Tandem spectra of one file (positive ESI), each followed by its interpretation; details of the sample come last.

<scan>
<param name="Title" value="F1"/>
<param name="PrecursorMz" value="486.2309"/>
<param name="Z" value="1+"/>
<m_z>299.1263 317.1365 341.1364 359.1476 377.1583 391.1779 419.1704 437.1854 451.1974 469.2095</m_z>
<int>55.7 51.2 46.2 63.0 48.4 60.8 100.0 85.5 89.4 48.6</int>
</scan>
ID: Ion C23H36NO10+, likely [M+NH4]+ of C23H32O10; structure open. RT = 7.0 min

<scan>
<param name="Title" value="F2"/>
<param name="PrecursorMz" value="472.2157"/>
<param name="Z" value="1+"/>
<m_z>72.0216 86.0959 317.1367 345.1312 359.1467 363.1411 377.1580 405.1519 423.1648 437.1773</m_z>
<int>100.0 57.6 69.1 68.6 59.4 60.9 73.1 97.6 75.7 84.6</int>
<label>"" "" "" "C19H21O6+" "C20H23O6+" "C19H23O7+" "C20H25O7+ (loss of C2H9NO3)" "C21H25O8+ (loss of CH9NO2)" "" "C22H29O9+ (loss of H2O + NH3)"</label>
</scan>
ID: Composition C22H34NO10+; not identified further. Confidence 0.99. RT = 6.6 min

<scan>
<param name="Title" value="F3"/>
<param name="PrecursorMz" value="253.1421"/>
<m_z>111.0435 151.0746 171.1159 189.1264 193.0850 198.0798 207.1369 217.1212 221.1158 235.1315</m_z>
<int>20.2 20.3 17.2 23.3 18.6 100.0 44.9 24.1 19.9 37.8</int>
<label>"C6H7O2+" "C9H11O2+" "C13H15+ (loss of CH6O4)" "C13H17O+ (loss of CH2O2 + H2O)" "C11H13O3+ (loss of C3H8O)" "" "C13H19O2+ (loss of CH2O2)" "C14H17O2+ (loss of 2 H2O)" "C13H17O3+ (loss of CH4O)" "C14H19O3+ (loss of H2O)"</label>
</scan>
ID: Ion C14H21O4+, likely [M+H]+ of C14H20O4; structure open. Confidence 0.70. RT = 7.2 min

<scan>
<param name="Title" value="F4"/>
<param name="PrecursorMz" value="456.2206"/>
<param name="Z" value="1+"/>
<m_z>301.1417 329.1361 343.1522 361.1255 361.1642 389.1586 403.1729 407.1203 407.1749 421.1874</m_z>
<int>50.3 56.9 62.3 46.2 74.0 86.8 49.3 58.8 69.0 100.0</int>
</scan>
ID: Ion C22H34NO9+, likely [M+NH4]+ of C22H30O9; structure open. RT = 6.5 min

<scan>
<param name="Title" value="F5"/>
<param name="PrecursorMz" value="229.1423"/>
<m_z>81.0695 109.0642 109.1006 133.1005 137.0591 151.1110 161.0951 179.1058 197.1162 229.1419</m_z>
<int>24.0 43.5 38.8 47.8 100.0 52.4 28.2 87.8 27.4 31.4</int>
<label>"C6H9+" "C7H9O+" "C8H13+" "C10H13+ (loss of C2H8O4)" "" "C10H15O+ (loss of C2H6O3)" "C11H13O+ (loss of CH8O3)" "C11H15O2+ (loss of CH6O2)" "C11H17O3+ (loss of CH4O)" "precursor"</label>
</scan>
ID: Ion C12H21O4+, likely [M+H]+ of C12H20O4; structure open. This scan alone may not settle the call. Confidence 0.91. RT = 6.7 min

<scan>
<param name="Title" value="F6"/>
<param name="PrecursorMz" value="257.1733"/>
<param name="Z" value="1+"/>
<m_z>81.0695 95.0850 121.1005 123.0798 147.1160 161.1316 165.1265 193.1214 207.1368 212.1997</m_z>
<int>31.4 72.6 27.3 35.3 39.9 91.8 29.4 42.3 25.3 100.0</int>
<label>"C6H9+" "C7H11+" "C9H13+" "C8H11O+" "C11H15+" "C12H17+ (loss of C2H8O4)" "C11H17O+ (loss of C3H8O3)" "C12H17O2+ (loss of C2H8O2)" "C13H19O2+ (loss of CH6O2)" ""</label>
</scan>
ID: Ion C14H25O4+, likely [M+H]+ of C14H24O4; structure open. Confidence 0.94. RT = 7.1 min

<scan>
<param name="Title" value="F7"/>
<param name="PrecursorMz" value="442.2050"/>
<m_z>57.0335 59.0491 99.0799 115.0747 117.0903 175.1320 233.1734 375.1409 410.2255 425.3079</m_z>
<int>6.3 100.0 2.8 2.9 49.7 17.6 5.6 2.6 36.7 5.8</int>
<label>"C3H5O+" "C3H7O+" "" "" "C6H13O2+" "C9H19O3+" "C12H25O4+" "" "" ""</label>
</scan>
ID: Best ion formula, uncertain: C21H32NO9+. Another ion of the same compound would help confirm this. Confidence 0.75. RT = 6.8 min

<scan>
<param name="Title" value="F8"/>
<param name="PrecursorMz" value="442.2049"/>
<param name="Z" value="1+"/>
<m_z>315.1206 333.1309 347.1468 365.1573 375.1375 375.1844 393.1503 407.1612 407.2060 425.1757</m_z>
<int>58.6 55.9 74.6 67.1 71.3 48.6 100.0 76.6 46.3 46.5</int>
<label>"C18H19O5+" "C18H21O6+" "C19H23O6+ (loss of C2H9NO3)" "C19H25O7+ (loss of C2H7NO2)" "" "" "" "" "" ""</label>
</scan>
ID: Ion C21H32NO9+, likely [M+NH4]+ of C21H28O9; structure open. Confidence 0.94. RT = 7.1 min

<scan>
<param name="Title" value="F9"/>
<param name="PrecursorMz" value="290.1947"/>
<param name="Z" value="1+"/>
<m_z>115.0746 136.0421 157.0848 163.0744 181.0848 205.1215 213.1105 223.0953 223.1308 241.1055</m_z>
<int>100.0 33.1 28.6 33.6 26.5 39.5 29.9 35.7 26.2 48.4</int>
<label>"C6H11O2+" "" "C8H13O3+" "" "" "C13H17O2+ (loss of CH11NO3)" "C11H17O4+ (loss of C3H11NO)" "" "C13H19O3+ (loss of CH9NO2)" ""</label>
</scan>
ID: Ion C14H28NO5+, likely [M+NH4]+ of C14H24O5; structure open. Confidence 0.86. RT = 6.6 min

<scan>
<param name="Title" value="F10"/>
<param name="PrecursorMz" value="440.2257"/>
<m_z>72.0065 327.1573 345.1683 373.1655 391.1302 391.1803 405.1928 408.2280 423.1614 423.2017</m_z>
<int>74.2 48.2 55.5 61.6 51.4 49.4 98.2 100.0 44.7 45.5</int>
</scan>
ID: Ion C22H34NO8+, likely [M+NH4]+ of C22H30O8; structure open. RT = 6.7 min

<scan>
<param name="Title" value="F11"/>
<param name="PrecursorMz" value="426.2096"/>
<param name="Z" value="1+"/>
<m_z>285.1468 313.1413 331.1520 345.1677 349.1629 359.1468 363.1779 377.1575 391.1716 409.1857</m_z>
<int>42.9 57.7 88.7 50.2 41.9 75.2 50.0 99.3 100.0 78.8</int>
<label>"C18H21O3+" "C19H21O4+" "C19H23O5+ (loss of C2H9NO3)" "C20H25O5+ (loss of CH7NO3)" "C19H25O6+ (loss of C2H7NO2)" "C20H23O6+ (loss of CH9NO2)" "C20H27O6+ (loss of CH5NO2)" "C20H25O7+ (loss of CH7NO)" "" ""</label>
</scan>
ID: Ion C21H32NO8+, likely [M+NH4]+ of C21H28O8; structure open. Confidence 0.95. RT = 7.0 min

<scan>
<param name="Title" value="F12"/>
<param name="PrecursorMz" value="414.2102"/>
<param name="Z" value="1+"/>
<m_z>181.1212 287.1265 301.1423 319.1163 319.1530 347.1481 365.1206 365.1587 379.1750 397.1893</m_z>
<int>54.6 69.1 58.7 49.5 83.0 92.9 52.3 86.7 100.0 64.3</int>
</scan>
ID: Ion C20H32NO8+, likely [M+NH4]+ of C20H28O8; structure open. RT = 6.7 min

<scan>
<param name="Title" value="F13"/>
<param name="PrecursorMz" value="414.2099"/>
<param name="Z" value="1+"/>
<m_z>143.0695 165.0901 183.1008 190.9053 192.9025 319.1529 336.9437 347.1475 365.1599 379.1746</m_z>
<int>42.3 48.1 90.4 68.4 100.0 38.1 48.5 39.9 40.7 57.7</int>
<label>"C7H11O3+" "C10H13O2+" "C10H15O3+" "" "" "C18H23O5+ (loss of C2H9NO3)" "" "C19H23O6+ (loss of CH9NO2)" "" ""</label>
</scan>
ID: Best ion formula, uncertain: C20H32NO8+. Confidence 0.88. RT = 6.6 min

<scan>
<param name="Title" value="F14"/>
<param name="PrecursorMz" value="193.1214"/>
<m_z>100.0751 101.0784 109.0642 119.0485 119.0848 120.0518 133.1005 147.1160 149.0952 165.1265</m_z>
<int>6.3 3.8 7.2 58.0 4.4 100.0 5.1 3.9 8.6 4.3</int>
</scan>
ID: Composition C12H17O2+; not identified further. RT = 7.3 min

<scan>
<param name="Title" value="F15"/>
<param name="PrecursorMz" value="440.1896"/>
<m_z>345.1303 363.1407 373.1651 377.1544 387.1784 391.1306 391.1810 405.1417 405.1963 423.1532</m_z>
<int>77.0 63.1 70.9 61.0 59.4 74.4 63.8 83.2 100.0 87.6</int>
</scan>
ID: Best ion formula, uncertain: C21H30NO9+. Another ion of the same compound would help confirm this. RT = 6.5 min

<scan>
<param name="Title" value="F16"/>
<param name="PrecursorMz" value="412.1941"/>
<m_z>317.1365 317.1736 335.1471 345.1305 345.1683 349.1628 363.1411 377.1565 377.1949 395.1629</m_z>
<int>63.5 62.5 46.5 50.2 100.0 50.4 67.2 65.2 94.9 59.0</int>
<label>"C18H21O5+ (loss of C2H9NO3)" "C19H25O4+ (loss of CH5NO4)" "C18H23O6+ (loss of C2H7NO2)" "C19H21O6+ (loss of CH9NO2)" "" "C19H25O6+ (loss of CH5NO2)" "C19H23O7+ (loss of CH7NO)" "C20H25O7+ (loss of H2O + NH3)" "" ""</label>
</scan>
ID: Ion C20H30NO8+, likely [M+NH4]+ of C20H26O8; structure open. Confidence 0.97. RT = 6.8 min

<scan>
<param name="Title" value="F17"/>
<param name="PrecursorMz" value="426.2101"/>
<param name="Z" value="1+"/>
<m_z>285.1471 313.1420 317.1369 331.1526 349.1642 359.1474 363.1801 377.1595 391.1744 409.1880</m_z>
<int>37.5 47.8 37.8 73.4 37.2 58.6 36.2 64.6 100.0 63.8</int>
<label>"C18H21O3+" "C19H21O4+" "C18H21O5+" "C19H23O5+ (loss of C2H9NO3)" "" "C20H23O6+ (loss of CH9NO2)" "" "" "" ""</label>
</scan>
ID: Ion C21H32NO8+, likely [M+NH4]+ of C21H28O8; structure open. Confidence 0.95. RT = 6.7 min

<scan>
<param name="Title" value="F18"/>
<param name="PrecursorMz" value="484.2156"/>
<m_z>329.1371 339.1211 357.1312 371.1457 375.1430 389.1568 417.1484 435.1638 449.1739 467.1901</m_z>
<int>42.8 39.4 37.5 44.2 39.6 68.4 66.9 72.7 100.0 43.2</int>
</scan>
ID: Ion C23H34NO10+, likely [M+NH4]+ of C23H30O10; structure open. RT = 6.5 min

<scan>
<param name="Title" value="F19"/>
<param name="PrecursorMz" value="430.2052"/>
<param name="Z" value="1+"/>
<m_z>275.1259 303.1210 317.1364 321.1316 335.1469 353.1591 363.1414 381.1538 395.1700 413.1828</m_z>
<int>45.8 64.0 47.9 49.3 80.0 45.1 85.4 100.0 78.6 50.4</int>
<label>"" "C17H19O5+" "C18H21O5+" "C17H21O6+" "C18H23O6+ (loss of C2H9NO3)" "" "C19H23O7+ (loss of CH9NO2)" "" "" ""</label>
</scan>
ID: Ion C20H32NO9+, likely [M+NH4]+ of C20H28O9; structure open. Confidence 0.97. RT = 6.5 min

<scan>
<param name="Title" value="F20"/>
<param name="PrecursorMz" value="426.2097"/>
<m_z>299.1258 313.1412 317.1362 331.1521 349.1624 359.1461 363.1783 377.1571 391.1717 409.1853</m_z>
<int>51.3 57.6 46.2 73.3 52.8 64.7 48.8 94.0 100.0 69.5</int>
<label>"C18H19O4+" "C19H21O4+" "C18H21O5+" "C19H23O5+ (loss of C2H9NO3)" "C19H25O6+ (loss of C2H7NO2)" "C20H23O6+ (loss of CH9NO2)" "C20H27O6+ (loss of CH5NO2)" "C20H25O7+ (loss of CH7NO)" "" ""</label>
</scan>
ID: Ion C21H32NO8+, likely [M+NH4]+ of C21H28O8; structure open. Confidence 0.95. RT = 7.1 min

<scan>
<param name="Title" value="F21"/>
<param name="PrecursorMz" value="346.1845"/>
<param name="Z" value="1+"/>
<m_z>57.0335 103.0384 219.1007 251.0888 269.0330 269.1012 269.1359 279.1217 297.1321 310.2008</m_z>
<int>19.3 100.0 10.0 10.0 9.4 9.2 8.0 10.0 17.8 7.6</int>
<label>"C3H5O+" "C4H7O3+" "C13H15O3+" "" "" "C13H17O6+ (loss of C3H11NO)" "" "C15H19O5+ (loss of CH9NO2)" "C15H21O6+ (loss of CH7NO)" ""</label>
</scan>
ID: Ion C16H28NO7+, likely [M+NH4]+ of C16H24O7; structure open. Confidence 0.84. RT = 6.7 min

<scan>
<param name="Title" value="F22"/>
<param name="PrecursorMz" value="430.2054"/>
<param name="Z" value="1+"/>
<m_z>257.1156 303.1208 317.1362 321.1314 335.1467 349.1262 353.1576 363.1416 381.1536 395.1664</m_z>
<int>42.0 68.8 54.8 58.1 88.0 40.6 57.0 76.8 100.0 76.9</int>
<label>"" "C17H19O5+" "C18H21O5+" "C17H21O6+" "C18H23O6+ (loss of C2H9NO3)" "C18H21O7+ (loss of C2H11NO2)" "C18H25O7+ (loss of C2H7NO2)" "C19H23O7+ (loss of CH9NO2)" "" ""</label>
</scan>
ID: Ion C20H32NO9+, likely [M+NH4]+ of C20H28O9; structure open. Confidence 0.97. RT = 6.7 min

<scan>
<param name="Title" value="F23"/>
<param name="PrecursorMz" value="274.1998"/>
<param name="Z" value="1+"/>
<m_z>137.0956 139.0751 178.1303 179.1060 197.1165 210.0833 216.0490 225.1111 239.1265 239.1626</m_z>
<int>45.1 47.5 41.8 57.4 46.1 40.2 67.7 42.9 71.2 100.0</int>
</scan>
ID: Ion C14H28NO4+, likely [M+NH4]+ of C14H24O4; structure open. RT = 6.8 min

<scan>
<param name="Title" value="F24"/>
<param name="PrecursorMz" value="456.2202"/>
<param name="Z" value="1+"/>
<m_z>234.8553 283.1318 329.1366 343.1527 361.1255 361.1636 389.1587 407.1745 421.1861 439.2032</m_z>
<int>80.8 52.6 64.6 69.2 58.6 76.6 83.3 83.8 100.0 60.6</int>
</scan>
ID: Ion C22H34NO9+, likely [M+NH4]+ of C22H30O9; structure open. RT = 6.7 min

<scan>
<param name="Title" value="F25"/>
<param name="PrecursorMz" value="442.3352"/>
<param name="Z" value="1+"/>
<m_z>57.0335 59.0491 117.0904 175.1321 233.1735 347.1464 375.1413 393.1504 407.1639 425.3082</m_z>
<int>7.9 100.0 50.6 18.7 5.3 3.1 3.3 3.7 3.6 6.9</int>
<label>"C3H5O+" "C3H7O+" "C6H13O2+" "C9H19O3+" "C12H25O4+" "" "" "" "" "C21H45O8+ (loss of NH3)"</label>
</scan>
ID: [M+NH4]+ of C21H44O8, probably PPG (7), CC(O)COC(C)COC(C)COC(C)COC(C)COC(C)COC(C)CO. Confidence 0.84. RT = 6.7 min.
Structure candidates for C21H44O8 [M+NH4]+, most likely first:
  PPG (7), CC(O)COC(C)COC(C)COC(C)COC(C)COC(C)COC(C)CO (0.84)
  CC(O)COCC(C)OCC(C)OCC(C)OCC(C)OCC(C)OCC(C)O (0.03)
  not listed (0.13)

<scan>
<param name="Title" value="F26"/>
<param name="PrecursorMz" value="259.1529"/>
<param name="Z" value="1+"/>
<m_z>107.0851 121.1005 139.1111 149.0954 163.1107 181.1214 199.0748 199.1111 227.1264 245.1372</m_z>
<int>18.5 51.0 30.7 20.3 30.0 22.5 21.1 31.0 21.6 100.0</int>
<label>"C8H11+" "C9H13+" "C9H15O+" "C10H13O+" "C11H15O+ (loss of C2H8O4)" "C11H17O2+ (loss of C2H6O3)" "" "" "C12H19O4+ (loss of CH4O)" "C12H21O5+ (loss of CH2)"</label>
</scan>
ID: Ion C13H23O5+, likely [M+H]+ of C13H22O5; structure open. Confidence 0.89. RT = 6.7 min

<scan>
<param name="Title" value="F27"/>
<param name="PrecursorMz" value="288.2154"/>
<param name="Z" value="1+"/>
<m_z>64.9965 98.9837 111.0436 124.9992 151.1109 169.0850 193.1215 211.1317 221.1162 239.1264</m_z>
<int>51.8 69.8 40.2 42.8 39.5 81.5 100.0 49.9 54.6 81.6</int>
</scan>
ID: Ion C15H30NO4+, likely [M+NH4]+ of C15H26O4; structure open. RT = 6.8 min

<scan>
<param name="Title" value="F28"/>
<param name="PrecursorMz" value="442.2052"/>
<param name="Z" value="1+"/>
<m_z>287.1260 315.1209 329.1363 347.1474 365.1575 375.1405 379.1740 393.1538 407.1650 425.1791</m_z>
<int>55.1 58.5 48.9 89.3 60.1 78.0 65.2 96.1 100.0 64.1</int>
<label>"" "C18H19O5+" "C19H21O5+" "C19H23O6+ (loss of C2H9NO3)" "C19H25O7+ (loss of C2H7NO2)" "" "C20H27O7+ (loss of CH5NO2)" "" "" "C21H29O9+ (loss of NH3)"</label>
</scan>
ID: Ion C21H32NO9+, likely [M+NH4]+ of C21H28O9; structure open. Confidence 0.95. RT = 6.5 min

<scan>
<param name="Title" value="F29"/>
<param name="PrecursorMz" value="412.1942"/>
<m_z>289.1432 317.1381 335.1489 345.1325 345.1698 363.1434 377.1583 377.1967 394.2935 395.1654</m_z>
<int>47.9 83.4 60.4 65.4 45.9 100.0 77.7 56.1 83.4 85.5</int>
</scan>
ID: Ion C20H30NO8+, likely [M+NH4]+ of C20H26O8; structure open. RT = 7.0 min

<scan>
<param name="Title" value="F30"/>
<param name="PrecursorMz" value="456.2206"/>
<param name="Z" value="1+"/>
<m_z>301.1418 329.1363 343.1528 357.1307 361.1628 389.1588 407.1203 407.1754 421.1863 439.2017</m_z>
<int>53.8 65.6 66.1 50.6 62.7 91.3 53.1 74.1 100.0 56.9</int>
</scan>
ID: Ion C22H34NO9+, likely [M+NH4]+ of C22H30O9; structure open. RT = 6.8 min

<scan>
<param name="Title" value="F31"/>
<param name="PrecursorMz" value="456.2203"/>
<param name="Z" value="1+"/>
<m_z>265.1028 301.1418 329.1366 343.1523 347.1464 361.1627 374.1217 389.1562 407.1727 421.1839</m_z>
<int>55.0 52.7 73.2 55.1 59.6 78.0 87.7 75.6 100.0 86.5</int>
<label>"" "" "C19H21O5+" "C20H23O5+" "C19H23O6+" "C20H25O6+ (loss of C2H9NO3)" "" "C21H25O7+ (loss of CH9NO2)" "" "C22H29O8+ (loss of H2O + NH3)"</label>
</scan>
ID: Composition C22H34NO9+; not identified further. Confidence 0.99. RT = 7.1 min

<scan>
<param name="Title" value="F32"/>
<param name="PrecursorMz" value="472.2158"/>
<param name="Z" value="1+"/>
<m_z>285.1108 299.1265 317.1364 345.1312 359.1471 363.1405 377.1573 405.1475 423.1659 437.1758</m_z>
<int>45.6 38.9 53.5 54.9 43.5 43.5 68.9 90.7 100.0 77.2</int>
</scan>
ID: Composition C22H34NO10+; not identified further. RT = 6.7 min

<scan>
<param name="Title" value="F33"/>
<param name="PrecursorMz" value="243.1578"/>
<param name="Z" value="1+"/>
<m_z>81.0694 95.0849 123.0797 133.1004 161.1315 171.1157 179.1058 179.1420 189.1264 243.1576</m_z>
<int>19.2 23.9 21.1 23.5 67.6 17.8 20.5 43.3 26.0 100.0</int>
<label>"C6H9+" "C7H11+" "C8H11O+" "C10H13+" "C12H17+ (loss of CH6O4)" "C13H15+ (loss of H8O4)" "C11H15O2+ (loss of C2H8O2)" "C12H19O+ (loss of CH2O2 + H2O)" "C13H17O+ (loss of 3 H2O)" "precursor"</label>
</scan>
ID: Ion C13H23O4+, likely [M+H]+ of C13H22O4; structure open. Class: Fatty Acyls. Confidence 0.94. RT = 7.1 min

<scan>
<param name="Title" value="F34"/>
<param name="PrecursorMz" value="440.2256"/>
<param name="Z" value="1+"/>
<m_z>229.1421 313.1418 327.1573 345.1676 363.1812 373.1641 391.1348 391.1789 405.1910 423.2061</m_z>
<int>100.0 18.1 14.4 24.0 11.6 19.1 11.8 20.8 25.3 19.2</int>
<label>"C12H21O4+" "C19H21O4+" "C20H23O4+" "C20H25O5+ (loss of C2H9NO3)" "" "" "" "" "" ""</label>
</scan>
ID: Ion C22H34NO8+, likely [M+NH4]+ of C22H30O8; structure open. Confidence 0.74. RT = 7.3 min

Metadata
Source given for the study: environmental samples
Study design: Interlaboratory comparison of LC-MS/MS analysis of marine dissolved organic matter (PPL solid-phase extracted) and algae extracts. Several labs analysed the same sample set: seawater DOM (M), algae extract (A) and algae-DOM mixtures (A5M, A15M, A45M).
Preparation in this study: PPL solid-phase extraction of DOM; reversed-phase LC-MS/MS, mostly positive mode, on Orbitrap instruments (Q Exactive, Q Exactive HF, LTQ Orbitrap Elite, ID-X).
Method: laboratory 30
Extract: PPL solid-phase extraction
Material: algae extract 15% in marine DOM
Title: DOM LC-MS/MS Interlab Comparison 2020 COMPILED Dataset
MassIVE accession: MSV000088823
